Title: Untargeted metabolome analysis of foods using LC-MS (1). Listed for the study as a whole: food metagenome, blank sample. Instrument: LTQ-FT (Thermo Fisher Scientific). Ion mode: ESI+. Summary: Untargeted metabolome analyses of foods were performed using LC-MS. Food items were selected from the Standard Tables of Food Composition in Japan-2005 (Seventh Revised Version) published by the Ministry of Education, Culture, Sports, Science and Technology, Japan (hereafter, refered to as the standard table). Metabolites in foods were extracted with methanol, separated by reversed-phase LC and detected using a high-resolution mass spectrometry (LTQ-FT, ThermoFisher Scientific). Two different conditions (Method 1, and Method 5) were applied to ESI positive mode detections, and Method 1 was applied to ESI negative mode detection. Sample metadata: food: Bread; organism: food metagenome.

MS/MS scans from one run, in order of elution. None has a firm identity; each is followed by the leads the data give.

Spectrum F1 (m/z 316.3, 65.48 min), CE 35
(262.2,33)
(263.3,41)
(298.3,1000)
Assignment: Best ion formula, uncertain: C18H38NO3+. This scan alone may not settle the call.

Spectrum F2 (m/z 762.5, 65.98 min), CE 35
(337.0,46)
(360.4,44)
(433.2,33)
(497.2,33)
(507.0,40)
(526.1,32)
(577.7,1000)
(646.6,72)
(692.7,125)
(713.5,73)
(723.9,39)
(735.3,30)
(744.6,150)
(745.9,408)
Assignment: Best ion formula, uncertain: C40H77NO10P+. This scan alone may not settle the call.

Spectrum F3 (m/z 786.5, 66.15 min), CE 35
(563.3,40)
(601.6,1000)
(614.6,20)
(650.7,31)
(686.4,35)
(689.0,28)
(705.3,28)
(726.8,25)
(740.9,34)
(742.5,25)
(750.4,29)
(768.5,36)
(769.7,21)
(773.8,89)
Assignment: Best ion formula, uncertain: C42H77NO10P+. This scan alone may not settle the call.

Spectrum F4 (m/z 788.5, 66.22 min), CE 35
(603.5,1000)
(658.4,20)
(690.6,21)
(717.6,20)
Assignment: Best ion formula, uncertain: C42H79NO10P+. This scan alone may not settle the call.

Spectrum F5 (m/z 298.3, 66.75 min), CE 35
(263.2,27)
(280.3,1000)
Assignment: Best ion formula, uncertain: C18H36NO2+. This scan alone may not settle the call.

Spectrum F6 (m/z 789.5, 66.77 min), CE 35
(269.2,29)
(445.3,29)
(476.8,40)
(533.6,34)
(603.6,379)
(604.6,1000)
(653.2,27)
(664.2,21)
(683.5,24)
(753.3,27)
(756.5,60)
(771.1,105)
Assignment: Tentatively the lipid PS 36:2 (C42H78NO10P, [M+H]+). The selected precursor is its M+1 isotope peak. The spectrum may be mixed.

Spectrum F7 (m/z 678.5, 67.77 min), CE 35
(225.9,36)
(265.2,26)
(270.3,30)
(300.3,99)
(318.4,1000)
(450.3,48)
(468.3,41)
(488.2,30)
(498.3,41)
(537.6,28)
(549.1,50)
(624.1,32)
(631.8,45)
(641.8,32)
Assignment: Best ion formula, uncertain: C36H73NO8P+.

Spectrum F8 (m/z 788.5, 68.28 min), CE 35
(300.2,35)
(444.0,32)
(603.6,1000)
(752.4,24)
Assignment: Best ion formula, uncertain: C42H79NO10P+. This scan alone may not settle the call.

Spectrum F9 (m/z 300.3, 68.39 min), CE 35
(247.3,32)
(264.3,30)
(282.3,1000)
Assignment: Best ion formula, uncertain: C18H38NO2+. This scan alone may not settle the call.

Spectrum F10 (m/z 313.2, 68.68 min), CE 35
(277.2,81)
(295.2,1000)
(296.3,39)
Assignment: Ion formula C18H33O4+; adduct and structure open. This scan alone may not settle the call.

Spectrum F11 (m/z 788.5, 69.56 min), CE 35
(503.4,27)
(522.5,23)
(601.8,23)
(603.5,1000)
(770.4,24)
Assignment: Best ion formula, uncertain: C42H79NO10P+.

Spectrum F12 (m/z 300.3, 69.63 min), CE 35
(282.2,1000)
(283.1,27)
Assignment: Ion formula C18H38NO2+; adduct and structure open. This scan alone may not settle the call.

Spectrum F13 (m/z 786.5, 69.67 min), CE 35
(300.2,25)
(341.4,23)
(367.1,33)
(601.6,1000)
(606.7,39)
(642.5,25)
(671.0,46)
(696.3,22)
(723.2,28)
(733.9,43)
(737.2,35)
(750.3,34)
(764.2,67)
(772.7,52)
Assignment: Best ion formula, uncertain: C42H77NO10P+. This scan alone may not settle the call.

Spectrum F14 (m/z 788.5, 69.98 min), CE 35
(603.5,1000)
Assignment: C42H79NO10P+; most likely C42H78NO10P as [M+H]+. No structure assigned.

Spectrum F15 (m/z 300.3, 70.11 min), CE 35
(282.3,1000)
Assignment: Best ion formula, uncertain: C18H38NO2+.

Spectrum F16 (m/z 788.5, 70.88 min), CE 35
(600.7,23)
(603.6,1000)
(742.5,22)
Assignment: C42H79NO10P+; most likely C42H78NO10P as [M+H]+. No structure assigned. Likely class: Glycerophospholipids. This scan alone may not settle the call.

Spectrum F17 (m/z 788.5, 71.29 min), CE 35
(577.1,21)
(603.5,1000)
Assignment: Best ion formula, uncertain: C42H79NO10P+.

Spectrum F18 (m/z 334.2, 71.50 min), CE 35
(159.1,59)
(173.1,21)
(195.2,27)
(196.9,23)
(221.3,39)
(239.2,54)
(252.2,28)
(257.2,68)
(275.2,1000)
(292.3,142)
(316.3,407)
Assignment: Best ion formula, uncertain: C20H32NO3+.

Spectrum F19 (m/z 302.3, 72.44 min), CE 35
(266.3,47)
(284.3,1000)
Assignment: Best ion formula, uncertain: C18H40NO2+.
Candidates for C18H36O2 [M+NH4]+, with the chance of each: stearic acid, CCCCCCCCCCCCCCCCCC(=O)O: 20%; not listed: 80%

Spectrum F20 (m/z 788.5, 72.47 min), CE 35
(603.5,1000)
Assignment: Best ion formula, uncertain: C42H79NO10P+. This scan alone may not settle the call.

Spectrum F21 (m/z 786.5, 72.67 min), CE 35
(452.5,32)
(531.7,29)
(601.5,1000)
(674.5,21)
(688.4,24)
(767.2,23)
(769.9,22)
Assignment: Best ion formula, uncertain: C42H77NO10P+.

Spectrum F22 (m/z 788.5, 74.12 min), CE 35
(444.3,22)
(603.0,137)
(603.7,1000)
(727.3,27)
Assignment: Best ion formula, uncertain: C42H79NO10P+. This scan alone may not settle the call.

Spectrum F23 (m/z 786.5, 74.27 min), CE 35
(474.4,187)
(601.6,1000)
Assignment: Best ion formula, uncertain: C42H77NO10P+. This scan alone may not settle the call.

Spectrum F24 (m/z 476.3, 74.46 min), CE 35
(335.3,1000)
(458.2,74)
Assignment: Best ion formula, uncertain: C23H43NO7P+. This scan alone may not settle the call.

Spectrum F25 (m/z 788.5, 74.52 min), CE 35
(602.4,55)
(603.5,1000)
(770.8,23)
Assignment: Best ion formula, uncertain: C42H79NO10P+. Likely class: Glycerophospholipids.

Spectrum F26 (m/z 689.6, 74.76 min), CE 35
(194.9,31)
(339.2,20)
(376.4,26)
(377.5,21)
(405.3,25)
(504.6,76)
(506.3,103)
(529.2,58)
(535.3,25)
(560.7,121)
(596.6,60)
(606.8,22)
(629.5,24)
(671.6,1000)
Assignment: Reads as inorganic or metal-containing ion.

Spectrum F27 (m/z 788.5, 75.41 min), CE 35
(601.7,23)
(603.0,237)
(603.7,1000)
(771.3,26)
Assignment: Best ion formula, uncertain: C42H79NO10P+. This scan alone may not settle the call. The spectrum may be mixed.

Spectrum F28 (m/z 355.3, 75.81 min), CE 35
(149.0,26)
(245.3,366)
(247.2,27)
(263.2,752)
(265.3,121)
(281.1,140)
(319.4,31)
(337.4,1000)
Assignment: Best ion formula, uncertain: C21H39O4+. This scan alone may not settle the call.

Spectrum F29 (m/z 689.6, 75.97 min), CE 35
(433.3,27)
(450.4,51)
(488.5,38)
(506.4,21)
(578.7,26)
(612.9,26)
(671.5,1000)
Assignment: Reads as inorganic or metal-containing ion.
